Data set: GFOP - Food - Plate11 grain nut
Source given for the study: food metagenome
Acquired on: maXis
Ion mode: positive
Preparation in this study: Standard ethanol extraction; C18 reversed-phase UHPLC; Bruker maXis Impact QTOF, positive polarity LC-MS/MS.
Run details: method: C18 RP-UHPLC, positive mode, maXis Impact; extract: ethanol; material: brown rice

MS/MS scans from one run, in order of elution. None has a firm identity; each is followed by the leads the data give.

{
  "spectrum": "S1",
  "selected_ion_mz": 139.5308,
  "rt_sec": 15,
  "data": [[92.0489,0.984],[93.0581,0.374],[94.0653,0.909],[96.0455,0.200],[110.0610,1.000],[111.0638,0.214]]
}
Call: Unknown.

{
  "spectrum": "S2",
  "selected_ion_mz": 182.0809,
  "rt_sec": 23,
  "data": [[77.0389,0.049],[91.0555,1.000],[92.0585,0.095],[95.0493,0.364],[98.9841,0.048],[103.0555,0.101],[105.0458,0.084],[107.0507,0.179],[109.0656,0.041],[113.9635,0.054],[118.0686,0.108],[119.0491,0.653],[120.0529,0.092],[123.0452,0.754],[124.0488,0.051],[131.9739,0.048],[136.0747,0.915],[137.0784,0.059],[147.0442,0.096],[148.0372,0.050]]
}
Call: Composition C9H12NO3+; not identified further. This scan alone may not settle the call.

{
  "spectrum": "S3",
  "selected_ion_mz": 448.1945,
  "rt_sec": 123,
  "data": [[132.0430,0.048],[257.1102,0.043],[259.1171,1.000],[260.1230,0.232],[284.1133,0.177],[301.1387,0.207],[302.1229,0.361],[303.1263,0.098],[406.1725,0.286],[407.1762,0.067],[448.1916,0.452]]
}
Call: [M+H]+ of C19H25N7O6; best candidate, uncertain: NC1=NC2NCC(CNc3ccc(C(=O)NC(CCC(=O)O)C(=O)O)cc3)NC2C(=O)N1.
Chance of each structure for C19H25N7O6 [M+H]+: NC1=NC2NCC(CNc3ccc(C(=O)NC(CCC(=O)O)C(=O)O)cc3)NC2C(=O)N1 (60%) | not listed (40%)
Assigned peaks: 448.1916: precursor | 406.1725: C18H24N5O6+

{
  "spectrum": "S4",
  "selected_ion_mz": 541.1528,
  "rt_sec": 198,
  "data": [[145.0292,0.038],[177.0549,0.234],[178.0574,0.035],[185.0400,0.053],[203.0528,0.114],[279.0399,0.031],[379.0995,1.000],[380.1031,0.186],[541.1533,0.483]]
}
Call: [M+Na]+ of C22H30O14; a weak lead is COc1cc(C=CC(=O)OCC2OC(CO)(OC3OC(CO)C(O)C(O)C3O)C(O)C2O)ccc1O or something close to it. Class: Cinnamic acids and derivatives.
Chance of each structure for C22H30O14 [M+Na]+: Arillatose B, COc1cc(C=CC(=O)OCC2OC(OC3(CO)OC(CO)C(O)C3O)C(O)C(O)C2O)ccc1O (17%) | COc1cc(C=CC(=O)OCC2OC(CO)(OC3OC(CO)C(O)C(O)C3O)C(O)C2O)ccc1O (6%) | Sibiricose A5, COc1cc(C=CC(=O)OC2C(O)C(CO)OC2(CO)OC2OC(CO)C(O)C(O)C2O)ccc1O (5%) | not listed (72%)
Assigned peaks: 541.1533: precursor | 379.0995: C16H20NaO9+ | 203.0528: C6H12NaO6+ | 177.0549: C10H9O3+

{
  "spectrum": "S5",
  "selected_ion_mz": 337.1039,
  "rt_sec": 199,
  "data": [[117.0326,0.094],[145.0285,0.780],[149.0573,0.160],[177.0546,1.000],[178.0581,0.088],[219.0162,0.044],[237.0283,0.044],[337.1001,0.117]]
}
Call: Likely p-Hydroxyphenethyl trans-ferulate, COc1cc(C=CC(=O)OCCc2ccc(O)cc2)ccc1O or a close isomer (C18H18O5, [M+Na]+).
Chance of each structure for C18H18O5 [M+Na]+: p-Hydroxyphenethyl trans-ferulate, COc1cc(C=CC(=O)OCCc2ccc(O)cc2)ccc1O (16%) | not listed (84%)
Assigned peaks: 177.0546: C10H9O3+ | 149.0573: C7H10NaO2+ | 145.0285: C9H5O2+

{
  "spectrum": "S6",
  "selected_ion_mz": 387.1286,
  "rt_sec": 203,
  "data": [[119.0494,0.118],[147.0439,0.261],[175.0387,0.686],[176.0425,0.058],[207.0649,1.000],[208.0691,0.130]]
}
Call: Likely Sinapoylhexoside, COc1cc(C=CC(=O)OC2OC(CO)C(O)C(O)C2O)cc(OC)c1O or a close isomer (C17H22O10, [M+H]+). Class: Cinnamic acids and derivatives.
Chance of each structure for C17H22O10 [M+H]+: COc1cc(C=CC(=O)OCC2OC(O)C(O)C(O)C2O)cc(OC)c1O (11%) | Sinapoylhexoside, COc1cc(C=CC(=O)OC2OC(CO)C(O)C(O)C2O)cc(OC)c1O (10%) | not listed (79%)
Assigned peaks: 207.0649: C11H11O4+ | 175.0387: C10H7O3+ | 147.0439: C9H7O2+ | 119.0494: C8H7O+

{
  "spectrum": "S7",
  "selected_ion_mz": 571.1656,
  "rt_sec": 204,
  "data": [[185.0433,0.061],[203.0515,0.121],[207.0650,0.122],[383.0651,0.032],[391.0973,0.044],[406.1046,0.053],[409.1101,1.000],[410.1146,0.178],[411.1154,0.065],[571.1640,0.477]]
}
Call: Likely Sibiricose A6, COc1cc(C=CC(=O)OC2C(O)C(CO)OC2(CO)OC2OC(CO)C(O)C(O)C2O)cc(OC)c1O or a close isomer (C23H32O15, [M+Na]+).
Assigned peaks: 571.1640: precursor | 409.1101: C17H22NaO10+ | 207.0650: C11H11O4+ | 185.0433: C6H10NaO5+

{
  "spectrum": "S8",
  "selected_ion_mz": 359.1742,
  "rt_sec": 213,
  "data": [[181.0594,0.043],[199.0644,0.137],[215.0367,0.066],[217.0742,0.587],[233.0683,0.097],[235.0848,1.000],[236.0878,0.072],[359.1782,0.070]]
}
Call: Likely metal adduct ion.

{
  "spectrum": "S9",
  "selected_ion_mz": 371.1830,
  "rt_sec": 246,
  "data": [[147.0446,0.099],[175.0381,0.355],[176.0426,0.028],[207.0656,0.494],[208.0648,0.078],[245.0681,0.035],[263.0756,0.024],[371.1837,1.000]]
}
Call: Unknown.

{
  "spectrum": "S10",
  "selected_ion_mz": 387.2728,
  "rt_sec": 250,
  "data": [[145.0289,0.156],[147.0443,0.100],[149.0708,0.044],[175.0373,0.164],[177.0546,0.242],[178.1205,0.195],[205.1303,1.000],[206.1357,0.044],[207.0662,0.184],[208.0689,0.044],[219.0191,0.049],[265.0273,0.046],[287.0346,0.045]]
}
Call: Tentative composition C20H36N4NaO2+.
Assigned peaks: 205.1303: C10H18N2NaO+ | 178.1205: C9H17NNaO+ | 149.0708: C8H9N2O+ | 147.0443: C9H7O2+ | 145.0289: C9H5O2+

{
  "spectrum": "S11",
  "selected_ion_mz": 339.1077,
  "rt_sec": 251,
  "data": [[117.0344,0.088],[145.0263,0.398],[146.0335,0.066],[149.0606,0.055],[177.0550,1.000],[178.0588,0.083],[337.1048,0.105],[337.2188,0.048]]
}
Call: Tentative composition C16H19O8+. The call may need more than this one scan.
Assigned peaks: 177.0550: C10H9O3+ | 149.0606: C9H9O2+ | 117.0344: C8H5O+

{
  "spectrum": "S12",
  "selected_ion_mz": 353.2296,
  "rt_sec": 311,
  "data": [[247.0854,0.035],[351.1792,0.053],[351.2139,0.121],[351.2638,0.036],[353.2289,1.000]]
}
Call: Tentative composition C18H34NaO5+.

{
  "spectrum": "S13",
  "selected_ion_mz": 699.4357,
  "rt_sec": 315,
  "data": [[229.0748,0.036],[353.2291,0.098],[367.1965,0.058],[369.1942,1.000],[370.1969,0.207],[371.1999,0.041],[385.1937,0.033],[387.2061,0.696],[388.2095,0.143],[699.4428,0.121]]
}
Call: Ranked ion formulas (unconfirmed): C34H69O10P2+, score 0.12.

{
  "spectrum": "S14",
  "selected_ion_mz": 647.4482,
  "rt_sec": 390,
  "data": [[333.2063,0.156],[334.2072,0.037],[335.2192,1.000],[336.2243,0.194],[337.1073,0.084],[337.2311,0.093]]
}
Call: Tentative composition C36H64NaO8+.
Assigned peaks: 335.2192: C18H32NaO4+

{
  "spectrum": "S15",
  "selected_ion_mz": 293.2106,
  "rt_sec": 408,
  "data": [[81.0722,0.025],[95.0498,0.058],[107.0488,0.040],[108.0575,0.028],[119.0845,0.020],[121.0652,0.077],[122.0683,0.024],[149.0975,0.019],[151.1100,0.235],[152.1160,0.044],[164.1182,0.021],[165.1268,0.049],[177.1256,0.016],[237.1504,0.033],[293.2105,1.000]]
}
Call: Composition C18H29O3+; not identified further. This scan alone may not settle the call.
